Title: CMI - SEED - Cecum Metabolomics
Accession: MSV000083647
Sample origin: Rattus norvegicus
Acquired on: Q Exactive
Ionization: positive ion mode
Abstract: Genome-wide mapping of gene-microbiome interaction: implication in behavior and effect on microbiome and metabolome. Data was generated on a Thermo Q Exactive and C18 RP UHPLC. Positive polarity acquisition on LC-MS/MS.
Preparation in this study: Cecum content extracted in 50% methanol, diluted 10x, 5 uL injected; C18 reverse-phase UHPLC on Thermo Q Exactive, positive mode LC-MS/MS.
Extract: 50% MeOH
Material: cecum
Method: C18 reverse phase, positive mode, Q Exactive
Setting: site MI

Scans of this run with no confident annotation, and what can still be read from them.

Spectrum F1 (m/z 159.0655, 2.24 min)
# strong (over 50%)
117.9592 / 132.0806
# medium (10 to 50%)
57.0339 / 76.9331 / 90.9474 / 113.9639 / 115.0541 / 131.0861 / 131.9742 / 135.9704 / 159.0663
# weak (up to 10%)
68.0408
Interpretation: Likely inorganic or metal-containing ion. A better scan would help confirm this. Confidence 0.78.

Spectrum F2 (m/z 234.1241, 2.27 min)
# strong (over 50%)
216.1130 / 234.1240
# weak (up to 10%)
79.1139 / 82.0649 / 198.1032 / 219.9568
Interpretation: Tentative composition C12H16N3O2+. Confidence 0.54.
Annotated peaks: 234.1240: C12H16N3O2+ (precursor); 216.1130: C12H14N3O+ (loss of H2O); 198.1032: C12H12N3+ (loss of 2 H2O); 82.0649: C5H8N+ (loss of C7H8N2O2)

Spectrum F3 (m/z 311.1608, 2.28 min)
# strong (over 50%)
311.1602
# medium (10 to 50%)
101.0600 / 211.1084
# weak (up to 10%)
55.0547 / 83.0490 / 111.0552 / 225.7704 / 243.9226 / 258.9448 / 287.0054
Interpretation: Tentative composition C15H23N2O5+. A better scan would help confirm this. Confidence 0.70.
Annotated peaks: 311.1602: C15H23N2O5+ (precursor); 211.1084: C10H15N2O3+ (loss of C5H8O2); 111.0552: C5H7N2O+; 101.0600: C5H9O2+; 83.0490: C5H7O+; 55.0547: C4H7+

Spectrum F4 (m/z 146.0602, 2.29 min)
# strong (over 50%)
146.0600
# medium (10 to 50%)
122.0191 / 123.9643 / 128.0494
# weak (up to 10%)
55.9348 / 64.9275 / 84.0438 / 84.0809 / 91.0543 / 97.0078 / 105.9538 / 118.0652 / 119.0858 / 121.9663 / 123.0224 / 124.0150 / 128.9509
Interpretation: Composition C9H8NO+; not identified further.

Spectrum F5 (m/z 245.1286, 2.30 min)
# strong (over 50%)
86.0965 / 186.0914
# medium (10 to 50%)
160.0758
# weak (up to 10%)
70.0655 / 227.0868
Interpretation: Tentative composition C14H17N2O2+. Confidence 0.74.
Annotated peaks: 186.0914: C12H12NO+ (loss of C2H5NO); 160.0758: C10H10NO+ (loss of C4H7NO); 86.0965: C5H12N+ (loss of C9H5NO2); 70.0655: C4H8N+ (loss of C10H9NO2)

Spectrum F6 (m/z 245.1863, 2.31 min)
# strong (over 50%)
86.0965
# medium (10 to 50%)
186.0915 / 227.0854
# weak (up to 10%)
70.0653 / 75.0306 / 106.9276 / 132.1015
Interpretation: Likely formula C12H24N2O3 ([M+H]+, ion C12H25N2O3+). Class: Carboxylic acids and derivatives. Confidence 0.97.
Chance of each structure for C12H24N2O3 [M+H]+: Leucylleucine, CC(C)CC(N)C(=O)NC(CC(C)C)C(=O)O (0.30); H-Leu-Ile-OH, CCC(C)C(NC(=O)C(N)CC(C)C)C(=O)O (0.04); H-Ile-Leu-OH, CCC(C)C(N)C(=O)NC(CC(C)C)C(=O)O (0.03); not listed (0.63)
Annotated peaks: 86.0965: C5H12N+ (loss of C7H13NO3)

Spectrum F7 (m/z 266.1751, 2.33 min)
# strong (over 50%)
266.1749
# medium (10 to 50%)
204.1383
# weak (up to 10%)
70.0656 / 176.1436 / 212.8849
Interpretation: Likely formula C15H23NO3 ([M+H]+, ion C15H24NO3+). Confidence 0.85.
Chance of each structure for C15H23NO3 [M+H]+: COCOCC1CCCC23CCCC2C=CC(=O)N13 (0.12); C=CCN1CC2(OCCO2)C2CC1(C=C)CCC2O (0.04); not listed (0.84)
Annotated peaks: 266.1749: C15H24NO3+ (precursor); 204.1383: C13H18NO+ (loss of C2H6O2); 176.1436: C12H18N+ (loss of C3H6O3); 70.0656: C4H8N+ (loss of C11H16O3)

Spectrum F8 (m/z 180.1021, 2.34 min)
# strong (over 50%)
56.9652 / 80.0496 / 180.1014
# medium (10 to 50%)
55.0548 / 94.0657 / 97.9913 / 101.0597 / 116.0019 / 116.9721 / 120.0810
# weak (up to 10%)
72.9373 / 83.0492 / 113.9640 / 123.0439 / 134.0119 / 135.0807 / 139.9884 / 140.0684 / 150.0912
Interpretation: Tentative composition C10H14NO2+.
